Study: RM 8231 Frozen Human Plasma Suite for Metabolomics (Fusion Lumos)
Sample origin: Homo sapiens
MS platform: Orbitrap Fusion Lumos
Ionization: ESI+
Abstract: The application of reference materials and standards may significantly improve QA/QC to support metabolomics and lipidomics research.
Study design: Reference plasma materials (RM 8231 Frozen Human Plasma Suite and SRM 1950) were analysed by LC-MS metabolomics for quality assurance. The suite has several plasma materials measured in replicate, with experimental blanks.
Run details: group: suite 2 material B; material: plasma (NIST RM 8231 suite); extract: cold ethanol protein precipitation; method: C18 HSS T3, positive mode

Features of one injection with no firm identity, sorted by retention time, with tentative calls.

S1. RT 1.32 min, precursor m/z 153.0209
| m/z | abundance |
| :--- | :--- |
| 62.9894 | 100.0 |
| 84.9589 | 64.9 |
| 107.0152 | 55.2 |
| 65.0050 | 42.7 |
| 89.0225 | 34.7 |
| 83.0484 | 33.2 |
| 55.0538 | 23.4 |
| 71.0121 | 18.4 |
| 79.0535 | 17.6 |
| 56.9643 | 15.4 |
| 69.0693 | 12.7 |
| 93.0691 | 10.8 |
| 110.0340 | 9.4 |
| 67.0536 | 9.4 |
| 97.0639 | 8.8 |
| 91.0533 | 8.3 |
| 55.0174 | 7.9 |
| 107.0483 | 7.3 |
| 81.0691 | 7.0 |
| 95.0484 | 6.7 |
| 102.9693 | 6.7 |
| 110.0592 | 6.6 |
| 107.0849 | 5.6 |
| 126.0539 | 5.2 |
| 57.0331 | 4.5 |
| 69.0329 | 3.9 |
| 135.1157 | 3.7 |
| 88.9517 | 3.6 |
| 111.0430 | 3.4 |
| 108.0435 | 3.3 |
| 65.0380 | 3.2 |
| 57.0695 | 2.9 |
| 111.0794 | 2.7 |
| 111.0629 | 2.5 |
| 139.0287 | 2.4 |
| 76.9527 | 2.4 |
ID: Likely formula C4H8O4S ([M+H]+, ion C4H9O4S+).
Candidates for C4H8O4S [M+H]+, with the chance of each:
2-hydroxy-3-methylsulfinylpropanoic acid, C[S+]([O-])CC(O)C(=O)O (in silico), p=20%
other, p=80%
Peaks:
m/z 55.0174 C3H3O+ loss of CH6O3S
m/z 55.0538 C4H7+ loss of H2O4S
m/z 57.0331 C3H5O+ loss of CH4O3S
m/z 62.9894 CH3OS+ loss of C3H6O3
m/z 65.0050 CH5OS+ loss of C3H4O3
m/z 71.0121 C3H3O2+ loss of CH6O2S
m/z 89.0225 C3H5O3+ loss of CH4OS
m/z 107.0152 C3H7O2S+ loss of CH2O2

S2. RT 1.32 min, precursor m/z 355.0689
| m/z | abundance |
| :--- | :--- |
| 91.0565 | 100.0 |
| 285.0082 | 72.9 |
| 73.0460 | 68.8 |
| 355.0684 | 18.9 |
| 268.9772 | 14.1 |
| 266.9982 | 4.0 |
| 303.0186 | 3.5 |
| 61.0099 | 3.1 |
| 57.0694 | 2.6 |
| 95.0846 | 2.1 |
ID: Likely siloxane background ion.

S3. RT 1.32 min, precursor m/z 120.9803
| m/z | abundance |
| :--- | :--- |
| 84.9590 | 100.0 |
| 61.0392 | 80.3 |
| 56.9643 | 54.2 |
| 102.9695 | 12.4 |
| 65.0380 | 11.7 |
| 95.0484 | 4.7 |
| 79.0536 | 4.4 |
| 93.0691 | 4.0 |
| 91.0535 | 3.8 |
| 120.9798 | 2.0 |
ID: Reads as calcium adduct ion (CaCH5O4+).

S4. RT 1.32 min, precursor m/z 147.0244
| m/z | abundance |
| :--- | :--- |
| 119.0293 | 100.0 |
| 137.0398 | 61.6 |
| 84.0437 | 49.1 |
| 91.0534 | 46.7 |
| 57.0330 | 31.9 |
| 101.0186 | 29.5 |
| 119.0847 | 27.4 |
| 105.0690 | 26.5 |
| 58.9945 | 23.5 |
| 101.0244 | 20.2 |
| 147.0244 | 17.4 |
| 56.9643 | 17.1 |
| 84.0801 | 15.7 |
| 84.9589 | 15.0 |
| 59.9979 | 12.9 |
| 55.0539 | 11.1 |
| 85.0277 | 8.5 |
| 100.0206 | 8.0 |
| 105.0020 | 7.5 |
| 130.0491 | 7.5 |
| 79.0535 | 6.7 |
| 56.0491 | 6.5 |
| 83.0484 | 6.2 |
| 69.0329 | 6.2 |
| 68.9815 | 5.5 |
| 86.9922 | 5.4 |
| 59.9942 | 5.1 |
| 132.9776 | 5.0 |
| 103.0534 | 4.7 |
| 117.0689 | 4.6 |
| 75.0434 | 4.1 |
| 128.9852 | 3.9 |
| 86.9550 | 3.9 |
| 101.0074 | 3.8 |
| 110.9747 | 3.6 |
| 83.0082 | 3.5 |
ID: Mass differences fit CO to 119.0293, CH2O2 to 101.0186. No confident formula. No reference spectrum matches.

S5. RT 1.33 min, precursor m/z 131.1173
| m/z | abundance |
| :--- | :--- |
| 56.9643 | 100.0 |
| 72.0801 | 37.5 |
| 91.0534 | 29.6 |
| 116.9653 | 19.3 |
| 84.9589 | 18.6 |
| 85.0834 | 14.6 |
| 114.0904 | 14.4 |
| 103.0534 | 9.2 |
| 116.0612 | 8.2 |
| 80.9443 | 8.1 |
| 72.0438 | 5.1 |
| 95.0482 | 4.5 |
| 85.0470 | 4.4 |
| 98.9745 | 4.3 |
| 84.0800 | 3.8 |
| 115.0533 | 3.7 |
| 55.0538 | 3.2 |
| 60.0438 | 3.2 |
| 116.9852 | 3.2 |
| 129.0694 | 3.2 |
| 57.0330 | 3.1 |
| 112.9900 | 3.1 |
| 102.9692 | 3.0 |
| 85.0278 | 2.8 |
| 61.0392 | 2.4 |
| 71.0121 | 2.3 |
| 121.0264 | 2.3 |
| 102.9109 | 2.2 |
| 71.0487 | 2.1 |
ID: Ion formula C6H15N2O+; adduct and structure open. Much of the strong signal is not assigned to this ion.

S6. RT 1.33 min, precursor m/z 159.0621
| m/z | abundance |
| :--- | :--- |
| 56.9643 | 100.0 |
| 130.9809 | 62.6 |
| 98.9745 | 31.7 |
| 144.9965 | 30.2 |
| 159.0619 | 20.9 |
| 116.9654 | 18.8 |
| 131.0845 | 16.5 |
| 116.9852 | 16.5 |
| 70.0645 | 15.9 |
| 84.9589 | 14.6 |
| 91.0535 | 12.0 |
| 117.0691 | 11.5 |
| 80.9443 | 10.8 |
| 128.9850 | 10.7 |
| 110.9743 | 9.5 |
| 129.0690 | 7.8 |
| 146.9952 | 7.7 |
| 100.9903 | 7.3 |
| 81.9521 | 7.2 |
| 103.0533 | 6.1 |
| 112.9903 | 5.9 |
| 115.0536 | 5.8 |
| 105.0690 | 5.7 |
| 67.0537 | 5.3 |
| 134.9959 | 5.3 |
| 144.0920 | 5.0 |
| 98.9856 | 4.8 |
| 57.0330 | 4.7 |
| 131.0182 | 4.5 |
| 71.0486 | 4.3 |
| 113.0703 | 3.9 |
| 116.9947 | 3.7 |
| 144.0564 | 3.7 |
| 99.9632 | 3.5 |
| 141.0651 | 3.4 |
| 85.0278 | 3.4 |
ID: No confident formula. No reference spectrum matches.

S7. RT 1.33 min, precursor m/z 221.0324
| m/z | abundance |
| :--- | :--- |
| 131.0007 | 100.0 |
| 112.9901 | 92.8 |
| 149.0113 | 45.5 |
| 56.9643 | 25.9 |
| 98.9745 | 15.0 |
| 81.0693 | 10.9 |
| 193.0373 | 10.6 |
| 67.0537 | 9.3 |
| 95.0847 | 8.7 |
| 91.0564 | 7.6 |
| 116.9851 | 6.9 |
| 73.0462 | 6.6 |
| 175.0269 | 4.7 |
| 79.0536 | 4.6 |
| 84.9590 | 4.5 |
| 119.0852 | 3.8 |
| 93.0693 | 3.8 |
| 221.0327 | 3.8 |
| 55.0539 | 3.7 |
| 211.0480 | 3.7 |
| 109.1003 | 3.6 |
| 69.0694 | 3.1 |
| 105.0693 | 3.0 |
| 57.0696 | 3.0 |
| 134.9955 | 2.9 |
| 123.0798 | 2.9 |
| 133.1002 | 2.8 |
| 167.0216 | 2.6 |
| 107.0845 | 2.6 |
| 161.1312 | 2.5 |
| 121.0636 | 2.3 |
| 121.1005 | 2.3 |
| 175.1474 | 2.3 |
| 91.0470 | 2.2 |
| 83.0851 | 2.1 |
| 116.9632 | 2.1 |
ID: Reads as calcium adduct ion (CaC6H13O6+).

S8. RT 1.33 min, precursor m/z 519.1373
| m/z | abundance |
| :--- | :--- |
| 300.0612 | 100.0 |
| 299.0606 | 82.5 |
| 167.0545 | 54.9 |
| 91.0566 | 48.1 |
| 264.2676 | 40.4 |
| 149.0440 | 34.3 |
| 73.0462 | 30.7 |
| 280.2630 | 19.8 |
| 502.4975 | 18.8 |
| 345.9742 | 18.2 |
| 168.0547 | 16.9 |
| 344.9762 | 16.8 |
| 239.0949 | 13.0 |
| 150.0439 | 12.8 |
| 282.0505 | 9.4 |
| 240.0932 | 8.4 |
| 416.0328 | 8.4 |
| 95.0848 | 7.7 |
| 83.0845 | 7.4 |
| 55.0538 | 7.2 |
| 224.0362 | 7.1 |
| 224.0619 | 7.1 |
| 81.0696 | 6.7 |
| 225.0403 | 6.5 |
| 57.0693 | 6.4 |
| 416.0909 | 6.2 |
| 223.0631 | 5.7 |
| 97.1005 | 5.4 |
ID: Likely siloxane background ion. A better scan would help confirm this.
